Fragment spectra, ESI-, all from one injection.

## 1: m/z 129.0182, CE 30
    50.777 | 203
    57.033 | 426 C3H5O- (C2O3 lost)
    60.219 | 229
    63.352 | 189
    67.017 | 999 C4H3O- (CH2O3 lost)
    67.610 | 172
    74.197 | 224
    80.314 | 199
Annotation: Best ion formula, uncertain: C5H5O4-. May be an in-source fragment. (p = 0.89) The spectrum may be mixed. Eluted at 7.5 min.

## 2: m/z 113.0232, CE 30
    57.033 | 151 C3H5O- (C2O2 lost)
    73.459 | 116
    75.670 | 99
    84.020 | 148
    85.028 | 999 C4H5O2- (CO lost)
    89.290 | 99
    90.174 | 105
    109.808 | 115
Annotation: Likely formula C5H6O3 ([M-H]-, ion C5H5O3-). Class: Organooxygen compounds. (p = 0.98) The spectrum may be mixed. Eluted at 7.6 min.
Structure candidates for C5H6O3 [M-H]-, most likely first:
CC1=C(O)C(=O)CO1 31%
3-hydroxy-2-oxopent-3-enal, CC=C(O)C(=O)C=O 5%
5-hydroxy-2-oxopent-3-enal, O=CC(=O)C=CCO 4%
CC1=COC(O)C1=O (in silico) 3%
something else 57%

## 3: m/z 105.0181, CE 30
    59.012 | 229 C2H3O2- (CH2O2 lost)
    72.992 | 474 C2HO3- (CH4O lost)
    75.008 | 437 C2H3O3- (CH2O lost)
    105.018 | 999 precursor
Annotation: Best ion formula, uncertain: C3H5O4-. (p = 0.85). Eluted at 7.6 min.

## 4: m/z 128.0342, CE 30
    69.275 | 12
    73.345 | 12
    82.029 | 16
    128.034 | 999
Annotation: The ion is C5H6NO3-. This scan alone may not settle the call. Eluted at 7.5 min.

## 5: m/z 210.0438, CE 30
    79.956 | 202
    106.980 | 999 C2H3O3S-
    210.044 | 165 precursor
Annotation: Likely formula C6H13NO5S ([M-H]-, ion C6H12NO5S-). (p = 0.75). Eluted at 7.6 min.
Structure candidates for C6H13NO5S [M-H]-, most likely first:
O=S(=O)(O)CC[N+]1([O-])CCOCC1 (in silico) 12%
CCON(CCS(=O)(=O)O)C(C)=O (in silico) 3%
something else 85%

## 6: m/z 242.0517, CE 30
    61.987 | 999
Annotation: Best ion formula, uncertain: C6H12NO9-. This scan alone may not settle the call. (p = 0.74). Eluted at 7.4 min.

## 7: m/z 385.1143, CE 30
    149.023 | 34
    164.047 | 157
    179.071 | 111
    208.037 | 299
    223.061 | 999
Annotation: The ion is C17H21O10-. Eluted at 7.4 min.

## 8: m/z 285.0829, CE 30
    105.018 | 999 C3H5O4-
Annotation: [M-H]- of C9H18O10; a weak lead is O=C(OC(O)C(O)C(O)C(O)C(O)CO)C(O)CO or something close to it. (p = 0.51). Eluted at 7.6 min.
Structure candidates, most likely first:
O=C(OC(O)C(O)C(O)C(O)C(O)CO)C(O)CO as [M-H]- 39%
O=C(OCC(O)C(O)C(O)CO)C(O)CO as [M+HCOO]- (in silico) 6%
3-(1,2,3,4,5,6-hexahydroxyhexoxy)-2-hydroxypropanoic acid, O=C(O)C(O)COC(O)C(O)C(O)C(O)C(O)CO as [M-H]- 5%
something else 50%

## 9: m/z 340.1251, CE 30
    59.013 | 554 C2H3O2-
    71.013 | 408 C3H3O2-
    89.023 | 601 C3H5O3-
    101.023 | 96 C4H5O3-
    113.023 | 139 C5H5O3-
    119.034 | 34
    128.034 | 999 C5H6NO3-
    143.034 | 45 C6H7O4-
    160.061 | 151 C6H10NO4-
    161.045 | 32
    179.056 | 100 C6H11O6-
Annotation: Likely formula C12H23NO10 ([M-H]-, ion C12H22NO10-). (p = 0.71). Eluted at 7.5 min.
Structure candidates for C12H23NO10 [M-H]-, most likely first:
Trehalosamine, NC1C(OC2OC(CO)C(O)C(O)C2O)OC(CO)C(O)C1O 6%
NC(C=O)C(OC1OC(CO)C(O)C(O)C1O)C(O)C(O)CO 5%
something else 89%

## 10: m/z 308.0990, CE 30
    128.034 | 999 C5H6NO3-
Annotation: Likely formula C11H19NO9 ([M-H]-, ion C11H18NO9-). This scan alone may not settle the call. (p = 0.82). Eluted at 7.6 min.
Structure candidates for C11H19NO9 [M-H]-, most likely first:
NC(CCC(=O)OC1OC(CO)C(O)C(O)C1O)C(=O)O 34%
something else 66%

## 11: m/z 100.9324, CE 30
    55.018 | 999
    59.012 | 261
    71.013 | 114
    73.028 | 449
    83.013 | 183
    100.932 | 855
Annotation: Not annotated. The spectrum may be mixed. Eluted at 7.4 min.

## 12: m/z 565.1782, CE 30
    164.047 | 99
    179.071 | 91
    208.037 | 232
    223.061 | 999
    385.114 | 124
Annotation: Likely formula C23H34O16 ([M-H]-, ion C23H33O16-). Eluted at 7.4 min.

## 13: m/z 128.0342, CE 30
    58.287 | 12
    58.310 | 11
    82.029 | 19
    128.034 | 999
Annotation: The ion is C5H6NO3-. This scan alone may not settle the call. Eluted at 7.6 min.

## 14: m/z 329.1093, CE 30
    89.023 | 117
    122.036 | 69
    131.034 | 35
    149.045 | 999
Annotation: Losses from the precursor: C6H12O6 to 149.045. By mass alone: 89.023 C3H5O3-. Tentative formulas, best first: C12H17N4O7- (score 0.13, explains 100%). Eluted at 7.6 min.

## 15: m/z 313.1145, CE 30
    133.050 | 999 C5H9O4-
    229.012 | 43
Annotation: Best ion formula, uncertain: C11H21O10-. (p = 0.81). Eluted at 7.4 min.

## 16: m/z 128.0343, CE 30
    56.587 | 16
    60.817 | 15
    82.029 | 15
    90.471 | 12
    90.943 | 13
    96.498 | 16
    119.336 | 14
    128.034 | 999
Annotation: The ion is C5H6NO3-. This scan alone may not settle the call. Eluted at 7.3 min.

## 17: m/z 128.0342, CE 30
    62.084 | 9
    82.029 | 15 C4H4NO- (CH2O2 lost)
    128.034 | 999 precursor
Annotation: Best ion formula, uncertain: C5H6NO3-. This scan alone may not settle the call. (p = 0.89). Eluted at 7.6 min.

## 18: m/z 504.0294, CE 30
    63.961 | 136
    74.990 | 91 C2H3OS-
    79.956 | 39
    95.951 | 163
    96.959 | 501 HO4S-
    118.941 | 60
    150.914 | 38
    178.017 | 132 C5H8NO4S-
    295.970 | 700
    372.043 | 212
    436.041 | 999
Annotation: Best ion formula, uncertain: C13H23NNaO12S3-. This ion alone may not settle the call. (p = 0.77). Eluted at 7.6 min.

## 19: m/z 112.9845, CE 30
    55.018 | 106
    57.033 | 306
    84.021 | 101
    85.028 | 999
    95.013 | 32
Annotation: Unassigned. The spectrum may be mixed. Eluted at 7.5 min.

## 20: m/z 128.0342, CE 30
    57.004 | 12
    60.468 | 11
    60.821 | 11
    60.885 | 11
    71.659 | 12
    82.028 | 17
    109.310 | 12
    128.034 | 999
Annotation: Best ion formula, uncertain: C5H6NO3-. This scan alone may not settle the call. Eluted at 7.5 min.

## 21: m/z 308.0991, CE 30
    128.034 | 999 C5H6NO3-
Annotation: Likely formula C11H19NO9 ([M-H]-, ion C11H18NO9-). This scan alone may not settle the call. (p = 0.82). Eluted at 7.6 min.
Structure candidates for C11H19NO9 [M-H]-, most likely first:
NC(CCC(=O)OC1OC(CO)C(O)C(O)C1O)C(=O)O 34%
something else 66%

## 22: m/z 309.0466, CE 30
    59.013 | 37
    71.013 | 86 C3H3O2-
    115.003 | 266 C4H3O4-
    128.034 | 167
    129.038 | 136
    133.013 | 999 C4H5O5-
    146.081 | 214
    175.024 | 244 C6H7O6-
    214.801 | 34
    217.119 | 88
Annotation: Best ion formula, uncertain: C10H13O11-. (p = 0.66). Eluted at 7.7 min.

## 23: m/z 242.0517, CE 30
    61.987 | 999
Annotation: Best ion formula, uncertain: C6H12NO9-. This scan alone may not settle the call. (p = 0.74). Eluted at 7.3 min.

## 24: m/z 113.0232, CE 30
    55.018 | 100 C3H3O- (C2H2O2 lost)
    57.033 | 310 C3H5O- (C2O2 lost)
    84.020 | 115
    85.028 | 999 C4H5O2- (CO lost)
    113.023 | 174 precursor
Annotation: Likely formula C5H6O3 ([M-H]-, ion C5H5O3-). (p = 0.87). Eluted at 7.4 min.
Structure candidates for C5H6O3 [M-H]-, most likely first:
CC1=C(O)C(=O)CO1 39%
2-methyloxolane-3,4-dione, CC1OCC(=O)C1=O 6%
3-hydroxy-2H-pyran-5-one, O=C1C=C(O)COC1 4%
something else 51%

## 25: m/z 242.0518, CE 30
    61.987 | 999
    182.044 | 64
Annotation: Best ion formula, uncertain: C6H12NO9-. (p = 0.50). Eluted at 7.6 min.

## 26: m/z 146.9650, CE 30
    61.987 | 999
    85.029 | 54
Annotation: Reads as inorganic or metal-containing ion. This scan alone may not settle the call. (p = 0.76). Eluted at 7.5 min.

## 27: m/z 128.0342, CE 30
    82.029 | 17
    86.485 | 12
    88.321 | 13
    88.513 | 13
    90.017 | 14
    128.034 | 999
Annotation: The ion is C5H6NO3-. This scan alone may not settle the call. Eluted at 7.4 min.

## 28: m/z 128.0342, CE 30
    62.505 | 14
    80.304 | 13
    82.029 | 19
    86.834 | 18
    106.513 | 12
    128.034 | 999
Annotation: The ion is C5H6NO3-. This scan alone may not settle the call. Eluted at 7.4 min.

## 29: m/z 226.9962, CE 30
    57.033 | 201 C3H5O-
    71.013 | 232 C3H3O2-
    73.028 | 36
    83.013 | 133 C4H3O2-
    85.028 | 144 C4H5O2-
    99.008 | 999 C4H3O3-
    111.008 | 730 C5H3O3-
    112.987 | 901 C4HO4-
    129.018 | 366 C5H5O4- (CH3ClO3 lost)
    142.998 | 139 C5H3O5- (CH5ClO2 lost)
    173.008 | 296 C6H5O6- (H3ClO lost)
    191.019 | 37
    226.997 | 193
Annotation: Likely formula C6H9ClO7 ([M-H]-, ion C6H8ClO7-). (p = 0.81). Eluted at 7.5 min.
Structure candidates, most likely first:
O=C1OC(C(O)CO)C2(O)OC12O as [M+Cl]- 8%
5-[(1S)-1,2-dihydroxyethyl]-4-hydroperoxyoxolane-2,3-dione, O=C1OC(C(O)CO)C(OO)C1=O as [M+Cl]- 7%
5-[(1S)-1,2-dihydroxyethyl]-3,3-dihydroxyoxolane-2,4-dione, O=C1OC(C(O)CO)C(=O)C1(O)O as [M+Cl]- 6%
O=C(O)C(O)C(O)C(Cl)C(O)C(=O)O as [M-H]- (in silico) 4%
something else 75%

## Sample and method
Source: Arabidopsis thaliana
Instrument: Thermo Q Exactive HF hybrid Orbitrap
Sample: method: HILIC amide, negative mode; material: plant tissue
Title: Arabidopsis Nit1 knockout metabolomics
